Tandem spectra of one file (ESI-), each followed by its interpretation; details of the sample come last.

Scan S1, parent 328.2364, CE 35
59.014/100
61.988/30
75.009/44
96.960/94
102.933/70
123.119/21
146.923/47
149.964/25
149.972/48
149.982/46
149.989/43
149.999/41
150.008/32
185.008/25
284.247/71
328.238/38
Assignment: Composition C22H31O2-; not identified further. The selected precursor is its M+1 isotope peak. Elutes at 9.8 min.

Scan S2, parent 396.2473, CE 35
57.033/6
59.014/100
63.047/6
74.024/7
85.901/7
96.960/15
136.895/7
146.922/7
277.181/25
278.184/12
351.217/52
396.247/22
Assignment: Tentatively CC(C)(C)c1cc(CCC(=O)OCC(CO)(CO)CO)cc(C(C)(C)C)c1O (C22H36O6, [M-H]-). The selected precursor is its M+1 isotope peak. (p = 0.68). Elutes at 9.8 min.

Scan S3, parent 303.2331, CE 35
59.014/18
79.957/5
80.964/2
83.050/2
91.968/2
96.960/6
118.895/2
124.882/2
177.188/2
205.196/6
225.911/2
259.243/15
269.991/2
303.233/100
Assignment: Ion C20H31O2-, likely [M-H]- of C20H32O2; structure open. This scan alone may not settle the call. (p = 0.90). Elutes at 9.8 min.
Peak formulas, by exact mass: 59.014 = C2H3O2-; 83.050 = C5H7O-; 205.196 = C15H25-; 259.243 = C19H31-; 303.233 = C20H31O2- (precursor)

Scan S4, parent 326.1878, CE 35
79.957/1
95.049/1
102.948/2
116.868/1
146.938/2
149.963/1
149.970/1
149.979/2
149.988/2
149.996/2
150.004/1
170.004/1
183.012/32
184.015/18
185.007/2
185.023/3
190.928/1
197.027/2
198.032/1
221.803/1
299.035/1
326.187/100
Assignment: Tentatively 4-dodecan-6-ylbenzenesulfonic acid, CCCCCCC(CCCCC)c1ccc(S(=O)(=O)O)cc1 or a related isomer (C18H30O3S, [M-H]-). The selected precursor is its M+1 isotope peak. (p = 0.51). Elutes at 9.8 min.

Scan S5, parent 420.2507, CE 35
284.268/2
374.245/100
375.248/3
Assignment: Ion formula probably C22H34N3O5-. (p = 0.56). Elutes at 9.8 min.
Peak formulas, by exact mass: 374.245 = C21H32N3O3-

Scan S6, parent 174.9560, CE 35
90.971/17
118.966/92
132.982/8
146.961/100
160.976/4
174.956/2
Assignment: Probably not a sample metabolite as such: calcium adduct ion, CaC3H3O6-. (p = 0.89). Elutes at 9.8 min.

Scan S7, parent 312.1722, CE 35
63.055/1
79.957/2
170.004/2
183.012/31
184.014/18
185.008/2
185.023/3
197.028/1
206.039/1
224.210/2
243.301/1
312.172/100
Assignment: Ion C17H27O3S-, likely [M-H]- of C17H28O3S; structure open. Class: Benzene and substituted derivatives. The selected precursor is its M+1 isotope peak. (p = 0.93). Elutes at 9.8 min.

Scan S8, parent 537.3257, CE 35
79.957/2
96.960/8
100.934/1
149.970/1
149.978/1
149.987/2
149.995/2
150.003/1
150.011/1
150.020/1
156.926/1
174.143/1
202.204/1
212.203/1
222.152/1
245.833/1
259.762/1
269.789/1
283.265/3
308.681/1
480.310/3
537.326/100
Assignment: Ion C30H49O6S-, likely [M-H]- of C30H50O6S; structure open. This scan alone may not settle the call. (p = 0.88). Elutes at 9.8 min.
Structure candidates for C30H50O6S [M-H]-, most likely first: CC(C)=CC(O)CC(C)C1CCC2(C)C3CCC4C(C)(CO)C(OS(=O)(=O)O)CCC45CC35CCC12C, p=0.12; something else, p=0.88
Peak formulas, by exact mass: 96.960 = HO4S-; 283.265 = C18H35O2-; 537.326 = C30H49O6S- (precursor)

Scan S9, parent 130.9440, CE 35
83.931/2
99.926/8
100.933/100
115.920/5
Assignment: Reads as inorganic or metal-containing ion. (p = 0.80). Elutes at 9.9 min.

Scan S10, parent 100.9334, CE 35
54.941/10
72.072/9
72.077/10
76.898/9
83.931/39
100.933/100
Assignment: Reads as inorganic or metal-containing ion. (p = 0.65). Elutes at 9.9 min.

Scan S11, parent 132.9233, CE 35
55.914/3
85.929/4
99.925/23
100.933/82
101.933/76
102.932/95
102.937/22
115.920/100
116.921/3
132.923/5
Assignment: Reads as inorganic or metal-containing ion. (p = 0.80). Elutes at 9.9 min.

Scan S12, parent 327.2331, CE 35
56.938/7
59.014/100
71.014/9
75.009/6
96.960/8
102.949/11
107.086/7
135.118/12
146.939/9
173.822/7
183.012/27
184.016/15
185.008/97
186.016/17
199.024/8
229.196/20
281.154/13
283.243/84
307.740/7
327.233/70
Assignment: Ion C22H31O2-, likely [M-H]- of C22H32O2; structure open. (p = 0.97). Elutes at 9.9 min.
Peak formulas, by exact mass: 59.014 = C2H3O2-; 71.014 = C3H3O2-; 107.086 = C8H11-; 135.118 = C10H15-; 229.196 = C17H25-; 283.243 = C21H31-; 327.233 = C22H31O2- (precursor)

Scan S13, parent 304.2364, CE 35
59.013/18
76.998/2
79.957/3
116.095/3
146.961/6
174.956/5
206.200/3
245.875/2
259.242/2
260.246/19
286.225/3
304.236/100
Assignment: Composition C20H31O2-; not identified further. The selected precursor is its M+1 isotope peak. Elutes at 9.9 min.

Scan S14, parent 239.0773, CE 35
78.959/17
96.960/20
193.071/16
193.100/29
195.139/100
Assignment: Composition C8H15O8-; not identified further. Some main peaks are unassigned, so the spectrum may be mixed. Elutes at 9.9 min.

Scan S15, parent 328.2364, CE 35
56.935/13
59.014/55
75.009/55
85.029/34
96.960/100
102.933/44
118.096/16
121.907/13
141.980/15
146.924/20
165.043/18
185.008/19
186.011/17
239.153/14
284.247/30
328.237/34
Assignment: Composition C22H31O2-; not identified further. The selected precursor is its M+1 isotope peak. Elutes at 9.9 min.

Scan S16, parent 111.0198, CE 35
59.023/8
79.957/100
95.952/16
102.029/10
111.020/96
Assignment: Reads as inorganic or metal-containing ion. (p = 0.65). Elutes at 9.9 min.

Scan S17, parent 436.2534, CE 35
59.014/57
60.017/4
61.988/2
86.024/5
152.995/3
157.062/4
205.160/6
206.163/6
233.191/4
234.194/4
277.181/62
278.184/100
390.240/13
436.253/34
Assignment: Ion C23H35N2O6-, likely [M-H]- of C23H36N2O6; structure open. The selected precursor is its M+1 isotope peak. (p = 0.90). Elutes at 9.9 min.

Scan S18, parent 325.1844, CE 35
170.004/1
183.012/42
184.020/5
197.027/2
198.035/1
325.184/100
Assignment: Tentatively 4-dodecan-6-ylbenzenesulfonic acid, CCCCCCC(CCCCC)c1ccc(S(=O)(=O)O)cc1 or a related isomer (C18H30O3S, [M-H]-). (p = 0.52). Elutes at 9.9 min.
Structure candidates for C18H30O3S [M-H]-, most likely first: 4-dodecan-3-ylbenzenesulfonic acid, CCCCCCCCCC(CC)c1ccc(S(=O)(=O)O)cc1, p=0.30; 4-dodecan-2-ylbenzenesulfonic acid, CCCCCCCCCCC(C)c1ccc(S(=O)(=O)O)cc1, p=0.09; 4-dodecan-6-ylbenzenesulfonic acid, CCCCCCC(CCCCC)c1ccc(S(=O)(=O)O)cc1, p=0.03; 4-(4,6,8-trimethylnonan-3-yl)benzenesulfonic acid, CCC(c1ccc(S(=O)(=O)O)cc1)C(C)CC(C)CC(C)C, p=0.03; something else, p=0.55
Peak formulas, by exact mass: 183.012 = C8H7O3S-; 184.020 = C8H8O3S-•; 197.027 = C9H9O3S-; 325.184 = C18H29O3S- (precursor)

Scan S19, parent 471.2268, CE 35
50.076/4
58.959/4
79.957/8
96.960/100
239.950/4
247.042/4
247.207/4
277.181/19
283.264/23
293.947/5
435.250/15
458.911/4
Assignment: Composition C23H36ClN2O6-; not identified further. This scan alone may not settle the call. Elutes at 9.9 min.

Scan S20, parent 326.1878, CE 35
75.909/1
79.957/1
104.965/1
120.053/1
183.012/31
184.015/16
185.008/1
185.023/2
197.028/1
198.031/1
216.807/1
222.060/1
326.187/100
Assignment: Ion C18H29O3S-, likely [M-H]- of C18H30O3S; structure open. Class: Benzene and substituted derivatives. The selected precursor is its M+1 isotope peak. (p = 0.93). Elutes at 9.9 min.

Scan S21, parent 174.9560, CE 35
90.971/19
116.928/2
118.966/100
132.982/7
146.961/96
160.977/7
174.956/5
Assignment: Probably not a sample metabolite as such: calcium adduct ion, CaC3H3O6-. (p = 0.89). Elutes at 9.9 min.

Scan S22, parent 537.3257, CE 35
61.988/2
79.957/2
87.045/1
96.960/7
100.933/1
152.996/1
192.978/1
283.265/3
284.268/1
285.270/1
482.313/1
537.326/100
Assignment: Composition C30H49O6S-; not identified further. This scan alone may not settle the call. Elutes at 9.9 min.

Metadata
Organism: Homo sapiens
Instrument: Thermo Fusion Tribrid Orbitrap
Study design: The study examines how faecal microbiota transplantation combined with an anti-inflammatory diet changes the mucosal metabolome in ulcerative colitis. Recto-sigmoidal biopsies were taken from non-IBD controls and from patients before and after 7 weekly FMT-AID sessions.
Clinical group: ulcerative colitis
Material: colon biopsy
Treatment: before FMT-AID
This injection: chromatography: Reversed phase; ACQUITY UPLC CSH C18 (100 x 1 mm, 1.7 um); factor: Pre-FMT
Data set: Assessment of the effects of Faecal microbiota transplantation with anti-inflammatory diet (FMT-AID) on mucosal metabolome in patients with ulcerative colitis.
